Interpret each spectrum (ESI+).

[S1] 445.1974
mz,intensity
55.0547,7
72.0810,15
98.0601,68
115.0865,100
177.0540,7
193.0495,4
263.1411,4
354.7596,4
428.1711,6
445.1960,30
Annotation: Small ions: 115.0865 C5H11N2O+, 98.0601 C5H8NO+, 72.0810 C4H10N+. No formula scored well. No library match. Eluted at 3.3 min.

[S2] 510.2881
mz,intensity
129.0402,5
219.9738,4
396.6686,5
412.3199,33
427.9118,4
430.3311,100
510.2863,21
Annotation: Mass differences fit SO3 to 430.3311. Best ion formula, uncertain: C27H44NO6S+. Estimated probability 0.88. Eluted at 3.3 min.

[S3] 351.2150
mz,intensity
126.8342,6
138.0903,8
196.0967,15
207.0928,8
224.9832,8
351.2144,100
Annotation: The ion is C18H32NaO5+. This scan alone may not settle the call. Eluted at 3.3 min.

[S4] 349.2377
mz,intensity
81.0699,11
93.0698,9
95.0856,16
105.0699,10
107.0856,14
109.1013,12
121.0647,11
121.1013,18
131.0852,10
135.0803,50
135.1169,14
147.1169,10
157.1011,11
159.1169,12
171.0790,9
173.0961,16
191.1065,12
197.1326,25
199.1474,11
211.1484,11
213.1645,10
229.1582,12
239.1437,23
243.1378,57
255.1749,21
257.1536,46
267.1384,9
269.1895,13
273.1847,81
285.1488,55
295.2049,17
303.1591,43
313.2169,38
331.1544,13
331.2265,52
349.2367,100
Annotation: Mass differences fit H2O to 331.2265, 2 H2O to 313.2169, 3 H2O to 295.2049. Best ion formula, uncertain: C21H33O4+. This scan alone may not settle the call. Estimated probability 0.80. Eluted at 3.4 min.
Candidates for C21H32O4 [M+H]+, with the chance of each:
- CC(O)C1CCC2C3=CC(=O)C4CC(O)C(O)CC4(C)C3CCC21C 0.15
- CC(=O)C1(O)CCC2C3CCC4CC(O)CCC4(C)C3C(=O)CC21C 0.06
- Alfadolone, CC12CC(=O)C3C(CCC4CC(O)CCC43C)C1CCC2C(=O)CO 0.03
- something else 0.76

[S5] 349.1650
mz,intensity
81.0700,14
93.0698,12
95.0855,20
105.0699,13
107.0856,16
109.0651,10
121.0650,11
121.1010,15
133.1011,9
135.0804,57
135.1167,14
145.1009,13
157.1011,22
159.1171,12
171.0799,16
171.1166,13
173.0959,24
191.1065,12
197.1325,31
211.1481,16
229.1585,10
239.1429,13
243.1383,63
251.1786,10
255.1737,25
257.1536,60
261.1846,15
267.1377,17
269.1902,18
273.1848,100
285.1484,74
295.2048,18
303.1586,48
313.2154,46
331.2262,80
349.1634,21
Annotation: Mass differences fit CH2O2 to 303.1586, CH2O2 + H2O to 285.1484. Best ion formula, uncertain: C19H25O6+. Estimated probability 0.80. Eluted at 3.4 min.

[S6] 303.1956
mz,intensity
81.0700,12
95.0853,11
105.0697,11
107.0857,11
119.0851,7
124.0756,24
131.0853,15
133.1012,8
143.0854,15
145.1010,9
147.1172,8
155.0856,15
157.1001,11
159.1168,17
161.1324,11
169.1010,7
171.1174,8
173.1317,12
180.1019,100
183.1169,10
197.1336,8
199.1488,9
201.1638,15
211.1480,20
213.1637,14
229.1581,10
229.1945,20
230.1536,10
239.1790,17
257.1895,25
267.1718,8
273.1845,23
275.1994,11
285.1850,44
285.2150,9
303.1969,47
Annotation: Mass differences fit H2O to 285.1850, CH2O to 273.1845, CH2O2 to 257.1895, C2H2O3 to 229.1945. The ion is C19H27O3+. Estimated probability 0.98. Eluted at 3.5 min.

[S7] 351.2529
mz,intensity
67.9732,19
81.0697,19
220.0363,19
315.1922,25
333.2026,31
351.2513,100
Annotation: Best ion formula, uncertain: C21H35O4+. Eluted at 3.5 min.

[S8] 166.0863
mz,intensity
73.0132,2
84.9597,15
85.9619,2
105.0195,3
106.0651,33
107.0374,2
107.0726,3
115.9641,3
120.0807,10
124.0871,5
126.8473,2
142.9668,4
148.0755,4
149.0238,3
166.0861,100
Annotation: Mass differences fit H2O to 148.0755, CH2O2 to 120.0807, C2H4O2 to 106.0651. Likely formula C9H11NO2 ([M+H]+, ion C9H12NO2+). Estimated probability 0.90. Eluted at 3.5 min.
Candidates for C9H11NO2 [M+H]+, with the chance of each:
- 3-(4-Aminophenyl)propionic acid, Nc1ccc(CCC(=O)O)cc1 0.42
- 3-(3-aminophenyl)propanoic acid, Nc1cccc(CCC(=O)O)c1 0.03
- something else 0.55

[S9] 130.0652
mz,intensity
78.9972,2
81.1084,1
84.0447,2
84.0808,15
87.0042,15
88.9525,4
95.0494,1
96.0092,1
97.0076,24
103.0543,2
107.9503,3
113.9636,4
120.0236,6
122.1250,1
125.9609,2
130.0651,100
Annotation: Best ion formula, uncertain: C9H8N+. Eluted at 3.5 min.

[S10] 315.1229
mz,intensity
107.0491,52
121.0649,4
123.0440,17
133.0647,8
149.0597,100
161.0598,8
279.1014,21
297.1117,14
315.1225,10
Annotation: Mass differences fit H2O to 297.1117, 2 H2O to 279.1014. Likely formula C18H18O5 ([M+H]+, ion C18H19O5+). Estimated probability 0.98. Eluted at 3.6 min.
Candidates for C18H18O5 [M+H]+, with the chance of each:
- 4-Hydroxyenterolactone, O=C1OCC(Cc2cccc(O)c2)C1Cc1ccc(O)c(O)c1 0.23
- 4'-Hydroxyenterolactone, O=C1OCC(Cc2ccc(O)c(O)c2)C1Cc1cccc(O)c1 0.20
- 5-Hydroxyenterolactone, O=C1OCC(Cc2cccc(O)c2)C1Cc1cc(O)cc(O)c1 0.06
- 2'-Hydroxyenterolactone, O=C1OCC(Cc2cccc(O)c2O)C1Cc1cccc(O)c1 0.05
- something else 0.46

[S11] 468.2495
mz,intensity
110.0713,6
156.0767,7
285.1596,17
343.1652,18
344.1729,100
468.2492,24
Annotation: Best ion formula, uncertain: C26H34N3O5+. Another ion of the same compound would help confirm this. Estimated probability 0.54. Eluted at 3.6 min.

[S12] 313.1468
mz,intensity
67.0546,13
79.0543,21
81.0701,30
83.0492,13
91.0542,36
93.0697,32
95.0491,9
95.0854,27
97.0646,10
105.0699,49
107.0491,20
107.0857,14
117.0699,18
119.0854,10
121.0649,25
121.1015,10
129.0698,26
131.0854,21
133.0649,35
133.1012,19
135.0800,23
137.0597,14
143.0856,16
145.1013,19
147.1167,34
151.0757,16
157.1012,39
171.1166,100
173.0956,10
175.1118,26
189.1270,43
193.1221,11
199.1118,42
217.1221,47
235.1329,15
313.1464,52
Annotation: Best ion formula, uncertain: C16H25O4S+. Another ion of the same compound would help confirm this. Estimated probability 0.86. Eluted at 3.6 min.

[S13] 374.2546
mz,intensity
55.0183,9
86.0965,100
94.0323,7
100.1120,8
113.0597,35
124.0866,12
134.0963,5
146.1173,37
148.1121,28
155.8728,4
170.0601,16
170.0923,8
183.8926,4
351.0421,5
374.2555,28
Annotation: Likely formula C19H35NO6 ([M+H]+, ion C19H36NO6+). This scan alone may not settle the call. Estimated probability 0.79. Eluted at 3.7 min.

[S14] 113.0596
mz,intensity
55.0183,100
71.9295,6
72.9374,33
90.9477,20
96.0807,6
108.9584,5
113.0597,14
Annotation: The ion is C6H9O2+. This scan alone may not settle the call. Estimated probability 0.97. Eluted at 3.7 min.
Candidates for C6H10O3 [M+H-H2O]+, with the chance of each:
- 2-hydroxypropyl prop-2-enoate, C=CC(=O)OCC(C)O 0.08
- 3-hydroxypropyl prop-2-enoate, C=CC(=O)OCCCO 0.03
- something else 0.89

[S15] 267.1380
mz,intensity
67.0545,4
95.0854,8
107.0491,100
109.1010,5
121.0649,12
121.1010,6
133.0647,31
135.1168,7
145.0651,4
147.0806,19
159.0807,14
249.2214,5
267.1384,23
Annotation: Likely formula C18H18O2 ([M+H]+, ion C18H19O2+). Estimated probability 0.76. Eluted at 3.7 min.
Candidates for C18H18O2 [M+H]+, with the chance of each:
- 4b,5,6,10b,11,12-hexahydrochrysene-2,8-diol, Oc1ccc2c(c1)CCC1c3ccc(O)cc3CCC21 0.08
- Oc1ccc2c(c1)CCC1(C2)Cc2ccc(O)cc2C1 0.05
- Oc1ccc2c(c1)CC1(CC2)Cc2ccc(O)cc2C1 0.04
- something else 0.83

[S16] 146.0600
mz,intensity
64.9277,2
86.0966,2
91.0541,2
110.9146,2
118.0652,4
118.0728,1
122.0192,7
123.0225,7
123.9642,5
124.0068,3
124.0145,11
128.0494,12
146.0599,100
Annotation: Mass differences fit H2O to 128.0494, CO to 118.0652. The ion is C9H8NO+. Eluted at 3.7 min.

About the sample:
Source given for the study: environmental samples
Instrument: Q Exactive
Sample: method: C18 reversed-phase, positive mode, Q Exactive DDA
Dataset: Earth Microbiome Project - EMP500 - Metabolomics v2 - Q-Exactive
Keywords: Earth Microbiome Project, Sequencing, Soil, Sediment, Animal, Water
